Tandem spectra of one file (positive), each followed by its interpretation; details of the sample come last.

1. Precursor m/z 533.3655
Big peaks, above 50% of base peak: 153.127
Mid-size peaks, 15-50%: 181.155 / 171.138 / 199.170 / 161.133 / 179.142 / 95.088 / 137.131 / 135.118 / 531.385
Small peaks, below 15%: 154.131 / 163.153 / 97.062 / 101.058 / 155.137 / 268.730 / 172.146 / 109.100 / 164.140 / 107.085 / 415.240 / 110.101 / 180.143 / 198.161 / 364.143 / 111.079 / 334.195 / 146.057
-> Ion C28H53O9+, likely [M+H]+ of C28H52O9; structure open. Likely class: Fatty Acyls. Elutes at 5.4 min.
Assigned peaks: 199.170 = C12H23O2+; 179.142 = C12H19O+; 171.138 = C10H19O2+; 161.133 = C12H17+; 153.127 = C10H17O+; 137.131 = C10H17+; 135.118 = C10H15+; 111.079 = C7H11O+; 109.100 = C8H13+; 107.085 = C8H11+; 101.058 = C5H9O2+
Ranked candidates for C28H52O9 [M+H]+: CCCCCCCCCC(CC(=O)OC(CCCCCCC)CC(=O)O)OC1OC(C)C(O)C(O)C1O, p=0.30; CCCCCCCCCC(CC(=O)O)OC(=O)CC(CCCCCCC)OC1OC(C)C(O)C(O)C1O, p=0.25; something else, p=0.45

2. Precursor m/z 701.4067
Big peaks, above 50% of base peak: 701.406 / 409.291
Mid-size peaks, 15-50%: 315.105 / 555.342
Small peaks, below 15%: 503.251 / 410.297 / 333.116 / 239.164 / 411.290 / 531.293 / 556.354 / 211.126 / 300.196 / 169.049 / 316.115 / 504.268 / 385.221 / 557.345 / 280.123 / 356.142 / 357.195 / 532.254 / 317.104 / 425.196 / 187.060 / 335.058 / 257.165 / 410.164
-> Best ion formula, uncertain: C34H62NaO13+. A better scan would help confirm this. Elutes at 5.4 min.
Assigned peaks: 701.406 = precursor; 555.342 = C26H51O12+ (C8H11NaO lost); 425.196 = C16H34NaO11+; 411.290 = C20H43O8+; 187.060 = C8H11O5+

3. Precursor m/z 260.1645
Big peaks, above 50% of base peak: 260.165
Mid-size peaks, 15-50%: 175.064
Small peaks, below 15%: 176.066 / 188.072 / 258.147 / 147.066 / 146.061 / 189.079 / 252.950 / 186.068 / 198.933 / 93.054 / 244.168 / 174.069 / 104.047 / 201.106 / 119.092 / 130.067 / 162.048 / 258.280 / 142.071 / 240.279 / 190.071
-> Ion C16H22NO2+, likely [M+H]+ of C16H21NO2; structure open. Elutes at 5.4 min.
Assigned peaks: 260.165 = precursor; 188.072 = C11H10NO2+ (C5H12 lost); 146.061 = C9H8NO+ (C7H14O lost); 130.067 = C9H8N+ (C7H14O2 lost)
Ranked candidates for C16H21NO2 [M+H]+: 2-heptyl-3-hydroxy-4(1H)-Quinolone, CCCCCCCc1nc2ccccc2c(O)c1O, p=0.24; something else, p=0.76

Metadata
Organism or sample type: Pseudomonas aeruginosa
MS platform: microTOF LC
Preparation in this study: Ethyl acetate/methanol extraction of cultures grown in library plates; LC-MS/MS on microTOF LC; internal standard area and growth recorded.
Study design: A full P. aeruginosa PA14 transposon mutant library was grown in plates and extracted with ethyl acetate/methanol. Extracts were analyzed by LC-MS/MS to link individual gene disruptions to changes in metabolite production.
Strain: PA14
Genotype: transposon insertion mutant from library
Extract: ethyl acetate/methanol
Title: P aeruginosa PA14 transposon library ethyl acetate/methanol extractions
